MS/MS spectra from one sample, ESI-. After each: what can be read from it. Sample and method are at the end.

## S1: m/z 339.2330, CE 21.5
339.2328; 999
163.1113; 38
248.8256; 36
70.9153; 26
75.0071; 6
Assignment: Composition C23H31O2-; not identified further. RT = 595 s

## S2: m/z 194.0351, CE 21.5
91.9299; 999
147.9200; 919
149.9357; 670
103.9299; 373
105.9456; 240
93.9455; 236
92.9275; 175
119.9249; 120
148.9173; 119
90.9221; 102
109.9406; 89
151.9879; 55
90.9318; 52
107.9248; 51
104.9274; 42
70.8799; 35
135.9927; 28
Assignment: Likely inorganic or metal-containing ion. The spectrum may be mixed. RT = 597 s

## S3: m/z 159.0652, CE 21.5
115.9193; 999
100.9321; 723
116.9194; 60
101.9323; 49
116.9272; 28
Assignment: Likely inorganic or metal-containing ion. The spectrum may be mixed. RT = 597 s

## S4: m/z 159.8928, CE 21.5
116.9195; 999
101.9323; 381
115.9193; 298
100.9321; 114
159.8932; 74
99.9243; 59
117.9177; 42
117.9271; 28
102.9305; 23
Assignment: Likely inorganic or metal-containing ion. The spectrum may be mixed. RT = 596 s

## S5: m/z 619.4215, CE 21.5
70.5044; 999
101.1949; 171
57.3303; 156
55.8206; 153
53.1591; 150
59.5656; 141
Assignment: Best ion formula, uncertain: C36H59O8-. A better scan would help confirm this. Some main peaks are unassigned, so the spectrum may be mixed. RT = 595 s

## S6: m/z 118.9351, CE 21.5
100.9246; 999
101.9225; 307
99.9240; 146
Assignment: Likely inorganic or metal-containing ion. A better scan would help confirm this. The spectrum may be mixed. RT = 597 s

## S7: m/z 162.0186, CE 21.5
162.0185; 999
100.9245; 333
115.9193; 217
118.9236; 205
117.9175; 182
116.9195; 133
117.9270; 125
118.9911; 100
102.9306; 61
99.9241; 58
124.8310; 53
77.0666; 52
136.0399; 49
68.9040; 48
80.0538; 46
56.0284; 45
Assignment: Likely inorganic or metal-containing ion. RT = 597 s

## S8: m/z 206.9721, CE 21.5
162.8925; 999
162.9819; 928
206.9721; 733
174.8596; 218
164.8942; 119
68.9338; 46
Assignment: Likely inorganic or metal-containing ion. The spectrum may be mixed. RT = 597 s

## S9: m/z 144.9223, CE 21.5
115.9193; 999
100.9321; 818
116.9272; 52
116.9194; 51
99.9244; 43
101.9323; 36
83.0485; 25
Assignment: Likely inorganic or metal-containing ion. RT = 598 s

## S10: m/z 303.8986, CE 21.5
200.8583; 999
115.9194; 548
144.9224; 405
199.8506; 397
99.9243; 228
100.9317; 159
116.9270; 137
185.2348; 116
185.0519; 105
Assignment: Likely inorganic or metal-containing ion. RT = 595 s

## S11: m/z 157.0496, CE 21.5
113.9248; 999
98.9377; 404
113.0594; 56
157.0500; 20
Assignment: Likely inorganic or metal-containing ion. The spectrum may be mixed. RT = 594 s

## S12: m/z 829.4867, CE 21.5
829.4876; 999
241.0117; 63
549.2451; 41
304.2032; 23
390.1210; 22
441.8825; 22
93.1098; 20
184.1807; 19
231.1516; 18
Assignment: A weak lead: PI 34:4, C43H75O13P, [M-H]-. RT = 597 s.
Peak assignments: 241.0117 C6H10O8P- | 304.2032 C19H28O3-• | 549.2451 C25H42O11P- | 829.4876 C43H74O13P- (precursor)

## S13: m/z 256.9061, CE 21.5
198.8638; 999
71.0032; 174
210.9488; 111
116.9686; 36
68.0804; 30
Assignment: Likely inorganic or metal-containing ion. RT = 597 s

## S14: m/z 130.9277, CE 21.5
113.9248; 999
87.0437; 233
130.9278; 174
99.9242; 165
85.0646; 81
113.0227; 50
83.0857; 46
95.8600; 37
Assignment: Likely inorganic or metal-containing ion. RT = 596 s

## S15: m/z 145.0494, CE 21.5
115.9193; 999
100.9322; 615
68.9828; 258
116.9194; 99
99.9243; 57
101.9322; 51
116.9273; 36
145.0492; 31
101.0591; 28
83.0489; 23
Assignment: Likely inorganic or metal-containing ion. The spectrum may be mixed. RT = 595 s

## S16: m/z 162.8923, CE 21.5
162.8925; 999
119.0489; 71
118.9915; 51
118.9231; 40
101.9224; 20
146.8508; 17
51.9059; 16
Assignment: Likely inorganic or metal-containing ion. A better scan would help confirm this. RT = 596 s

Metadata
Organism: Solanum lycopersicum
Acquired on: Thermo Q Exactive Plus Orbitrap
Study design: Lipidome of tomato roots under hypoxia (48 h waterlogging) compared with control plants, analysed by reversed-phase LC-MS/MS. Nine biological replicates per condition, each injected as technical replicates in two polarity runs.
Material: roots
Strain: Moneymaker
Method: C30 reversed phase, negative mode
Extract: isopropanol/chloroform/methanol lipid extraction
Treatment: hypoxia (48 h waterlogging)
Project: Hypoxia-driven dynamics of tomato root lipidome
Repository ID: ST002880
